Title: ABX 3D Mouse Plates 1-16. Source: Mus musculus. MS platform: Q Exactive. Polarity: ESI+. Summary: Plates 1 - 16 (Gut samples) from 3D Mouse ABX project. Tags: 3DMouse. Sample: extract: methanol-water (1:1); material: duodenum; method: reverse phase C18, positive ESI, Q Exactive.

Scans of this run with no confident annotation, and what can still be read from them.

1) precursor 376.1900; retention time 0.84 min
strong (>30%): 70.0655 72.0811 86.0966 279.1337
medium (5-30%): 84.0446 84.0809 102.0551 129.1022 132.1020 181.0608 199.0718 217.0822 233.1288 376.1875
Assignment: Tentative formulas, best first: C16H30N3O5S+ (score 0.51, explains 97%). Top candidate: [M+H]+ of C16H29N3O5S. If C16H30N3O5S+: main product ions: 279.1337 C14H19N2O4+, 233.1288 C13H17N2O2+, 217.0822 C8H13N2O5+, 199.0718 C8H11N2O4+, 181.0608 C8H9N2O3+, 132.1020 C6H14NO2+, 102.0551 C4H8NO2+, 86.0966 C5H12N+, 84.0809 C5H10N+, 84.0446 C4H6NO+, 72.0811 C4H10N+, 70.0655 C4H8N+.

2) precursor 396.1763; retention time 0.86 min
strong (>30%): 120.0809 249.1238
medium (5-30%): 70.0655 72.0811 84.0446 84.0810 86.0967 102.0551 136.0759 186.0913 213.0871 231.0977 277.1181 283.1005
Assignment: Tentatively Phe-Glu-Thr, CC(O)C(NC(=O)C(CCC(=O)O)NC(=O)C(N)Cc1ccccc1)C(=O)O or a related isomer (C18H25N3O7, [M+H]+).
Ranked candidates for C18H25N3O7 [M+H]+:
Phe-Glu-Thr, CC(O)C(NC(=O)C(CCC(=O)O)NC(=O)C(N)Cc1ccccc1)C(=O)O 40%
Glu-Phe-Thr, CC(O)C(NC(=O)C(Cc1ccccc1)NC(=O)C(N)CCC(=O)O)C(=O)O 20%
not listed 40%
Peak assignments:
277.1181 C14H17N2O4+
249.1238 C13H17N2O3+
231.0977 C9H15N2O5+
213.0871 C9H13N2O4+
186.0913 C12H12NO+
136.0759 C8H10NO+
120.0809 C8H10N+
102.0551 C4H8NO2+
86.0967 C5H12N+
84.0810 C5H10N+
84.0446 C4H6NO+
72.0811 C4H10N+
70.0655 C4H8N+

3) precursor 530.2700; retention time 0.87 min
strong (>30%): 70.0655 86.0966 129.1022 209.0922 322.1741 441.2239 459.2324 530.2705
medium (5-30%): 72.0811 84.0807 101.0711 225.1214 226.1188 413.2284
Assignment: Likely formula C23H37N7O6 ([M+Na]+, ion C23H37N7NaO6+).
Ranked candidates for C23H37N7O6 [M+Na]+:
CC(C)CC(NC(=O)C(C)N)C(=O)N1CCCC1C(=O)NC(Cc1c[nH]cn1)C(=O)NC(C)C(=O)O 7%
CCC(C)C(N)C(=O)NC(C)C(=O)N1CCCC1C(=O)NC(Cc1cnc[nH]1)C(=O)NC(C)C(=O)O (in silico) 4%
CCC(C)C(NC(=O)C1CCCN1C(=O)C(C)NC(=O)C(N)Cc1cnc[nH]1)C(=O)NC(C)C(=O)O (in silico) 3%
not listed 86%
Peak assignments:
530.2705 precursor
459.2324 C20H32N6NaO5+ (loss of C3H5NO)
226.1188 C10H16N3O3+
225.1214 C9H18N2NaO3+
209.0922 C10H13N2O3+
101.0711 C4H9N2O+
86.0966 C5H12N+
84.0807 C5H10N+
72.0811 C4H10N+
70.0655 C4H8N+

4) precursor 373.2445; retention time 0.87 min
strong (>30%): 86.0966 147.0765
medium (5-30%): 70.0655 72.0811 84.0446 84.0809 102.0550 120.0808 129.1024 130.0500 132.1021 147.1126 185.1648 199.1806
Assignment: Tentatively Ile-Ile-Gln, CCC(C)C(N)C(=O)NC(C(=O)NC(CCC(N)=O)C(=O)O)C(C)CC or a related isomer (C17H32N4O5, [M+H]+).
Ranked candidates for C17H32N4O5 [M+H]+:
Ile-Ile-Gln, CCC(C)C(N)C(=O)NC(C(=O)NC(CCC(N)=O)C(=O)O)C(C)CC 16%
Ile-Leu-Gln, CCC(C)C(N)C(=O)NC(CC(C)C)C(=O)NC(CCC(N)=O)C(=O)O 5%
Leu-Ile-Gln, CCC(C)C(NC(=O)C(N)CC(C)C)C(=O)NC(CCC(N)=O)C(=O)O 4%
Leu-Leu-Gln, CC(C)CC(N)C(=O)NC(CC(C)C)C(=O)NC(CCC(N)=O)C(=O)O 4%
not listed 71%
Peak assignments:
199.1806 C11H23N2O+
185.1648 C10H21N2O+
147.1126 C6H15N2O2+
147.0765 C5H11N2O3+
132.1021 C6H14NO2+
130.0500 C5H8NO3+
120.0808 C8H10N+
102.0550 C4H8NO2+
86.0966 C5H12N+
84.0809 C5H10N+
84.0446 C4H6NO+
72.0811 C4H10N+
70.0655 C4H8N+

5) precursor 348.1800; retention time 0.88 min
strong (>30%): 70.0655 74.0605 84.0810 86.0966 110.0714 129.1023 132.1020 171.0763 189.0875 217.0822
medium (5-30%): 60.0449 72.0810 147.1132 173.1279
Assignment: Low-mass fragments fit 171.0763 C7H11N2O3+, 147.1132 C6H15N2O2+, 132.1020 C6H14NO2+, 110.0714 C5H8N3+, 86.0966 C5H12N+, 84.0810 C5H10N+, 74.0605 C3H8NO+, 72.0810 C4H10N+, 70.0655 C4H8N+, 60.0449 C2H6NO+. Often a marker: 110.0714 (histidine immonium), 86.0966 (leucine or isoleucine immonium), 84.0810 (lysine or pipecolate immonium); isomers are possible.

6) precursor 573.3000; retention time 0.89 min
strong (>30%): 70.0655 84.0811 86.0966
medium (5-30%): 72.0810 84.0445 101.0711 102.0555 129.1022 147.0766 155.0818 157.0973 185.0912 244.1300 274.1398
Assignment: Ion formula probably C26H42N6NaO7+. Another ion of the same compound would help confirm this.
Peak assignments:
274.1398 C11H20N3O5+
157.0973 C7H13N2O2+
155.0818 C7H11N2O2+
147.0766 C5H11N2O3+
102.0555 C4H8NO2+
101.0711 C4H9N2O+
86.0966 C5H12N+
84.0811 C5H10N+
84.0445 C4H6NO+
72.0810 C4H10N+
70.0655 C4H8N+

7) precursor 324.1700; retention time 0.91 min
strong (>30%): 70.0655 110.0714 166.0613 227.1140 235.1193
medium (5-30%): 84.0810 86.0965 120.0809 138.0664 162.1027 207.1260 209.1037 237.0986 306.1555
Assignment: Low-mass fragments fit 162.1027 C9H12N3+, 138.0664 C6H8N3O+, 120.0809 C8H10N+, 110.0714 C5H8N3+, 86.0965 C5H12N+, 84.0810 C5H10N+, 70.0655 C4H8N+. Often a marker: 110.0714 (histidine immonium), 70.0655 (proline immonium); isomers are possible.

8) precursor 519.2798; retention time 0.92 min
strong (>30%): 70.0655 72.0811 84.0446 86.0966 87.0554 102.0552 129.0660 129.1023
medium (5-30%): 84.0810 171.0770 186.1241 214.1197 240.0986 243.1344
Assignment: Low-mass fragments fit 171.0770 C7H11N2O3+, 129.0660 C5H9N2O2+, 102.0552 C4H8NO2+, 87.0554 C3H7N2O+, 86.0966 C5H12N+, 84.0810 C5H10N+, 84.0446 C4H6NO+, 72.0811 C4H10N+, 70.0655 C4H8N+. Often a marker: 86.0966 (leucine or isoleucine immonium), 84.0810 (lysine or pipecolate immonium), 84.0446 (glutamate or glutamine fragment); isomers are possible.

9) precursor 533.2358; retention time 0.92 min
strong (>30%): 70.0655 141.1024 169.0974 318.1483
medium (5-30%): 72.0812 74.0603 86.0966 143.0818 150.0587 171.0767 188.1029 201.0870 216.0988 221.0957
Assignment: Likely formula C21H36N6O8S ([M+H]+, ion C21H37N6O8S+).
Ranked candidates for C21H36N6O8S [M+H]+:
CSCCC(NC(=O)C(C)NC(=O)C1CCCN1C(=O)C(NC(=O)C(N)CC(N)=O)C(C)O)C(=O)O (in silico) 11%
not listed 89%
Peak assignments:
318.1483 C13H24N3O4S+
216.0988 C8H14N3O4+
201.0870 C8H13N2O4+
188.1029 C7H14N3O3+
171.0767 C7H11N2O3+
169.0974 C8H13N2O2+
150.0587 C5H12NO2S+
143.0818 C6H11N2O2+
141.1024 C7H13N2O+
86.0966 C5H12N+
74.0603 C3H8NO+
72.0812 C4H10N+
70.0655 C4H8N+

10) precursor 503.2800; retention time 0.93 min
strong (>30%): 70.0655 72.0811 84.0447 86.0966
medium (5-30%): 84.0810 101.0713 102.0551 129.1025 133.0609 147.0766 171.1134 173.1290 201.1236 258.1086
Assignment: Ion formula probably C21H39N6O8+. Another ion of the same compound would help confirm this.
Peak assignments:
258.1086 C10H16N3O5+
201.1236 C9H17N2O3+
173.1290 C8H17N2O2+
171.1134 C8H15N2O2+
147.0766 C5H11N2O3+
133.0609 C4H9N2O3+
102.0551 C4H8NO2+
101.0713 C4H9N2O+
86.0966 C5H12N+
84.0810 C5H10N+
84.0447 C4H6NO+
72.0811 C4H10N+
70.0655 C4H8N+

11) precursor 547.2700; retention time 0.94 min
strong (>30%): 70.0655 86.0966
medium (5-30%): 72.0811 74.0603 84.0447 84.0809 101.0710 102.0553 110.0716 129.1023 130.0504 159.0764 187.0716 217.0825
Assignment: Low-mass fragments fit 159.0764 C6H11N2O3+, 130.0504 C5H8NO3+, 110.0716 C5H8N3+, 102.0553 C4H8NO2+, 101.0710 C4H9N2O+, 86.0966 C5H12N+, 84.0809 C5H10N+, 84.0447 C4H6NO+, 74.0603 C3H8NO+, 72.0811 C4H10N+, 70.0655 C4H8N+. Often a marker: 110.0716 (histidine immonium), 86.0966 (leucine or isoleucine immonium), 84.0447 (glutamate or glutamine fragment); isomers are possible.

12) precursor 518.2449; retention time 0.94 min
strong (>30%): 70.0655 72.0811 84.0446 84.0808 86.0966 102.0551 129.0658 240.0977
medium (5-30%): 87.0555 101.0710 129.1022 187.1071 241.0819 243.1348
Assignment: Likely formula C21H35N5O10 ([M+H]+, ion C21H36N5O10+).
Peak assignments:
243.1348 C11H19N2O4+
241.0819 C10H13N2O5+
240.0977 C10H14N3O4+
187.1071 C8H15N2O3+
129.0658 C5H9N2O2+
102.0551 C4H8NO2+
101.0710 C4H9N2O+
87.0555 C3H7N2O+
86.0966 C5H12N+
84.0808 C5H10N+
84.0446 C4H6NO+
72.0811 C4H10N+
70.0655 C4H8N+

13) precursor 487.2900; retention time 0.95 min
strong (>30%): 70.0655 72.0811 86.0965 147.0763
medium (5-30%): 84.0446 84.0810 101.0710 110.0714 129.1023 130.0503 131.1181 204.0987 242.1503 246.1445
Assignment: Low-mass fragments fit 147.0763 C5H11N2O3+, 131.1181 C6H15N2O+, 130.0503 C5H8NO3+, 110.0714 C5H8N3+, 101.0710 C4H9N2O+, 86.0965 C5H12N+, 84.0810 C5H10N+, 84.0446 C4H6NO+, 72.0811 C4H10N+, 70.0655 C4H8N+. Often a marker: 110.0714 (histidine immonium), 86.0965 (leucine or isoleucine immonium), 84.0810 (lysine or pipecolate immonium); isomers are possible.

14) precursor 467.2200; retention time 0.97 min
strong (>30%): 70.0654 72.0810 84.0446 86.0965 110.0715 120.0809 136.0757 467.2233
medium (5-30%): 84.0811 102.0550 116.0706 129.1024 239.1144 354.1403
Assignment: Low-mass fragments fit 136.0757 C8H10NO+, 120.0809 C8H10N+, 116.0706 C5H10NO2+, 110.0715 C5H8N3+, 102.0550 C4H8NO2+, 86.0965 C5H12N+, 84.0811 C5H10N+, 84.0446 C4H6NO+, 72.0810 C4H10N+, 70.0654 C4H8N+. Often a marker: 136.0757 (tyrosine immonium), 120.0809 (phenylalanine immonium), 110.0715 (histidine immonium); isomers are possible.

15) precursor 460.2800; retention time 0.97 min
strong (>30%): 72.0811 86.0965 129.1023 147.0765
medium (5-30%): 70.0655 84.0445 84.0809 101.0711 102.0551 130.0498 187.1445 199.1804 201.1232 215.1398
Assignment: Ion formula probably C21H44NNaO6P+. This spectrum alone may not be enough to confirm it.
Peak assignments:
130.0498 C5H8NO3+
102.0551 C4H8NO2+
86.0965 C5H12N+
84.0809 C5H10N+
84.0445 C4H6NO+
72.0811 C4H10N+
70.0655 C4H8N+

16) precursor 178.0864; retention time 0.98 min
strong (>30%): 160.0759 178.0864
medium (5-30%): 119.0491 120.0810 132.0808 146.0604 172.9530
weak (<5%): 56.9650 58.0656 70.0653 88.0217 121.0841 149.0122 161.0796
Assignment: [M+H]+ of C10H11NO2, probably 5-Hydroxytryptophol, OCCc1c[nH]c2ccc(O)cc12.
Ranked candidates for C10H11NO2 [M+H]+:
5-Hydroxytryptophol, OCCc1c[nH]c2ccc(O)cc12 73%
not listed 27%
Peak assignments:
178.0864 precursor
160.0759 C10H10NO+ (loss of H2O)
146.0604 C9H8NO+ (loss of CH4O)
132.0808 C9H10N+ (loss of CH2O2)
120.0810 C8H10N+ (loss of C2H2O2)
119.0491 C8H7O+ (loss of C2H5NO)

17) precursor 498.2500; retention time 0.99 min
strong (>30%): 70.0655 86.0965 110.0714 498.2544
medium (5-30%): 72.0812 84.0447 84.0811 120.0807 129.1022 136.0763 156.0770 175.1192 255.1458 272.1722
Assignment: Low-mass fragments fit 156.0770 C6H10N3O2+, 136.0763 C8H10NO+, 120.0807 C8H10N+, 110.0714 C5H8N3+, 86.0965 C5H12N+, 84.0811 C5H10N+, 84.0447 C4H6NO+, 72.0812 C4H10N+, 70.0655 C4H8N+. Often a marker: 136.0763 (tyrosine immonium), 110.0714 (histidine immonium), 86.0965 (leucine or isoleucine immonium); isomers are possible.

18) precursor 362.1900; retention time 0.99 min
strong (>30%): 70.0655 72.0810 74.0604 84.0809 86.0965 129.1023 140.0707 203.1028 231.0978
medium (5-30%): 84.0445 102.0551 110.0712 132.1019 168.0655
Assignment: Tentatively Thr-Glu-Ile, CCC(C)C(NC(=O)C(CCC(=O)O)NC(=O)C(N)C(C)O)C(=O)O or a related isomer (C15H27N3O7, [M+H]+). Likely class: Polypeptides.
Ranked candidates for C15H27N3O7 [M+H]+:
Thr-Glu-Leu, CC(C)CC(NC(=O)C(CCC(=O)O)NC(=O)C(N)C(C)O)C(=O)O 25%
Thr-Glu-Ile, CCC(C)C(NC(=O)C(CCC(=O)O)NC(=O)C(N)C(C)O)C(=O)O 9%
not listed 66%
Peak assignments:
231.0978 C9H15N2O5+
203.1028 C8H15N2O4+
168.0655 C8H10NO3+
140.0707 C7H10NO2+
132.1019 C6H14NO2+
110.0712 C5H8N3+
102.0551 C4H8NO2+
86.0965 C5H12N+
84.0809 C5H10N+
84.0445 C4H6NO+
74.0604 C3H8NO+
72.0810 C4H10N+
70.0655 C4H8N+

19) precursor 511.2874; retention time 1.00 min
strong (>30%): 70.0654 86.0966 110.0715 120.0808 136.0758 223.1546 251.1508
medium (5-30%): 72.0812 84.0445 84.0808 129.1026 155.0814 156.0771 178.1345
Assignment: Ion formula probably C23H39N6O7+. This spectrum alone may not be enough to confirm it.
Peak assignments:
251.1508 C12H19N4O2+
223.1546 C10H23O5+
178.1345 C10H16N3+
156.0771 C6H10N3O2+
155.0814 C7H11N2O2+
136.0758 C8H10NO+
120.0808 C8H10N+
110.0715 C5H8N3+
86.0966 C5H12N+
84.0808 C5H10N+
84.0445 C4H6NO+
72.0812 C4H10N+
70.0654 C4H8N+

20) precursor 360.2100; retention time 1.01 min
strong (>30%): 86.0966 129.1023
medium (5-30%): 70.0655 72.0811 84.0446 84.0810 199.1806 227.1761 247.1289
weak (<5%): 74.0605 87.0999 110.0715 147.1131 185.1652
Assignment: Low-mass fragments fit 86.0966 C5H12N+, 84.0810 C5H10N+, 84.0446 C4H6NO+, 72.0811 C4H10N+, 70.0655 C4H8N+. Often a marker: 86.0966 (leucine or isoleucine immonium); isomers are possible. Tentative formulas, best first: C20H30N3OS+ (score 0.17, explains 70%).

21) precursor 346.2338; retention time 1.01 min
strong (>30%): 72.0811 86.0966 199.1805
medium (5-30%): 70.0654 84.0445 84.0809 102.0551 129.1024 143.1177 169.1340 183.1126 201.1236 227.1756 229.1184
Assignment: Tentatively Leu-Thr-Ile, CCC(C)C(NC(=O)C(NC(=O)C(N)CC(C)C)C(C)O)C(=O)O or a related isomer (C16H31N3O5, [M+H]+). Likely class: Polypeptides.
Peak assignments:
229.1184 C10H17N2O4+
227.1756 C12H23N2O2+
201.1236 C9H17N2O3+
199.1805 C11H23N2O+
183.1126 C9H15N2O2+
169.1340 C9H17N2O+
143.1177 C7H15N2O+
102.0551 C4H8NO2+
86.0966 C5H12N+
84.0809 C5H10N+
84.0445 C4H6NO+
72.0811 C4H10N+
70.0654 C4H8N+

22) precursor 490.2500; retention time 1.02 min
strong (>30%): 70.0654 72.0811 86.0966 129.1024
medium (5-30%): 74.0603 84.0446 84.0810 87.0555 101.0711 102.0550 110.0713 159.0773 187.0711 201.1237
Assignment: Ion formula probably C20H36N5O9+.
Peak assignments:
201.1237 C9H17N2O3+
187.0711 C7H11N2O4+
159.0773 C6H11N2O3+
110.0713 C5H8N3+
102.0550 C4H8NO2+
101.0711 C4H9N2O+
87.0555 C3H7N2O+
86.0966 C5H12N+
84.0810 C5H10N+
84.0446 C4H6NO+
74.0603 C3H8NO+
72.0811 C4H10N+
70.0654 C4H8N+

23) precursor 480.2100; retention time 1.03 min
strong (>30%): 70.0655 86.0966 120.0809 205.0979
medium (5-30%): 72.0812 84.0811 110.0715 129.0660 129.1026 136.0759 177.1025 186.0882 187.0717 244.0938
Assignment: Ion formula probably C21H30N5O8+.
Peak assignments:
244.0938 C9H14N3O5+
205.0979 C11H13N2O2+
187.0717 C7H11N2O4+
186.0882 C7H12N3O3+
177.1025 C10H13N2O+
136.0759 C8H10NO+
129.0660 C5H9N2O2+
120.0809 C8H10N+
110.0715 C5H8N3+
86.0966 C5H12N+
84.0811 C5H10N+
72.0812 C4H10N+
70.0655 C4H8N+

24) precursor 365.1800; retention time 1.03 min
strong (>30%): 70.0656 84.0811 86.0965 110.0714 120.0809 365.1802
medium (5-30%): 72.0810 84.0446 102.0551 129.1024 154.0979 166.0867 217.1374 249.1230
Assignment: Ion formula probably C15H26N4NaO5+. This spectrum alone may not be enough to confirm it.
Peak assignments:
365.1802 precursor
249.1230 C13H17N2O3+
166.0867 C9H12NO2+
154.0979 C7H12N3O+
120.0809 C8H10N+
110.0714 C5H8N3+
102.0551 C4H8NO2+
86.0965 C5H12N+
84.0811 C5H10N+
84.0446 C4H6NO+
72.0810 C4H10N+
70.0656 C4H8N+

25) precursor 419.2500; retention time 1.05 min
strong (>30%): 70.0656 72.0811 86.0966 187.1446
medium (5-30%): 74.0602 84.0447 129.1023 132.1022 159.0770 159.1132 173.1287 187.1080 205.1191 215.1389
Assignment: Ion formula probably C18H35N4O7+.
Peak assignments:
215.1389 C10H19N2O3+
205.1191 C8H17N2O4+
187.1446 C9H19N2O2+
187.1080 C8H15N2O3+
173.1287 C8H17N2O2+
159.1132 C7H15N2O2+
159.0770 C6H11N2O3+
132.1022 C6H14NO2+
86.0966 C5H12N+
84.0447 C4H6NO+
74.0602 C3H8NO+
72.0811 C4H10N+
70.0656 C4H8N+

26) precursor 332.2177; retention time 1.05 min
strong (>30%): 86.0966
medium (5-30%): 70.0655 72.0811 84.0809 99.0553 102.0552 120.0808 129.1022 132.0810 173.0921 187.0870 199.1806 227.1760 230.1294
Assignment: Tentatively Leu-Ile-Ser, CCC(C)C(NC(=O)C(N)CC(C)C)C(=O)NC(CO)C(=O)O or a related isomer (C15H29N3O5, [M+H]+).
Ranked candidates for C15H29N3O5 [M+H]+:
Leu-Leu-Ser, CC(C)CC(N)C(=O)NC(CC(C)C)C(=O)NC(CO)C(=O)O 15%
Ile-Leu-Ser, CCC(C)C(N)C(=O)NC(CC(C)C)C(=O)NC(CO)C(=O)O 7%
Leu-Ile-Ser, CCC(C)C(NC(=O)C(N)CC(C)C)C(=O)NC(CO)C(=O)O 6%
not listed 72%
Peak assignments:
230.1294 C13H16N3O+
227.1760 C12H23N2O2+
199.1806 C11H23N2O+
173.0921 C7H13N2O3+
132.0810 C9H10N+
120.0808 C8H10N+
102.0552 C4H8NO2+
99.0553 C4H7N2O+
86.0966 C5H12N+
84.0809 C5H10N+
72.0811 C4H10N+
70.0655 C4H8N+

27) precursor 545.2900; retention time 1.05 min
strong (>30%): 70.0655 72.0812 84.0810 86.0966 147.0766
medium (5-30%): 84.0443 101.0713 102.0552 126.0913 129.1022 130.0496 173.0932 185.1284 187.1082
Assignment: Low-mass fragments fit 147.0766 C5H11N2O3+, 130.0496 C5H8NO3+, 126.0913 C7H12NO+, 102.0552 C4H8NO2+, 101.0713 C4H9N2O+, 86.0966 C5H12N+, 84.0810 C5H10N+, 84.0443 C4H6NO+, 72.0812 C4H10N+, 70.0655 C4H8N+. Often a marker: 86.0966 (leucine or isoleucine immonium), 84.0810 (lysine or pipecolate immonium), 84.0443 (glutamate or glutamine fragment); isomers are possible.

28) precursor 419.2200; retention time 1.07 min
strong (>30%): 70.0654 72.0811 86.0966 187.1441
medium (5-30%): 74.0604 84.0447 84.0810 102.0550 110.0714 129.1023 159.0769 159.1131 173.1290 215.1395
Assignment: Low-mass fragments fit 173.1290 C8H17N2O2+, 159.1131 C7H15N2O2+, 159.0769 C6H11N2O3+, 110.0714 C5H8N3+, 102.0550 C4H8NO2+, 86.0966 C5H12N+, 84.0810 C5H10N+, 84.0447 C4H6NO+, 74.0604 C3H8NO+, 72.0811 C4H10N+, 70.0654 C4H8N+. Often a marker: 110.0714 (histidine immonium), 86.0966 (leucine or isoleucine immonium), 84.0810 (lysine or pipecolate immonium); isomers are possible. Tentative formulas, best first: C19H35N2O6S+ (score 0.11, explains 95%).

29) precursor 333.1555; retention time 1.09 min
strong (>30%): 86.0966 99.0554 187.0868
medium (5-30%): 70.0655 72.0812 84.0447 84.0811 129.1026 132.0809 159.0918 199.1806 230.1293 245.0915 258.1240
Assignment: [M+H]+ of C16H20N4O4; probably CC(N)C(=O)NC(Cc1c[nH]c2ccccc12)C(=O)NCC(=O)O or a near isomer. Likely class: Polypeptides.
Ranked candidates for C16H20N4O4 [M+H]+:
CC(N)C(=O)NC(Cc1c[nH]c2ccccc12)C(=O)NCC(=O)O 74%
not listed 26%
Peak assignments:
258.1240 C14H16N3O2+ (loss of C2H5NO2)
245.0915 C13H13N2O3+ (loss of C3H8N2O)
230.1293 C13H16N3O+
187.0868 C11H11N2O+
159.0918 C10H11N2+
132.0809 C9H10N+
99.0554 C4H7N2O+
86.0966 C5H12N+
84.0811 C5H10N+
84.0447 C4H6NO+
72.0812 C4H10N+
70.0655 C4H8N+
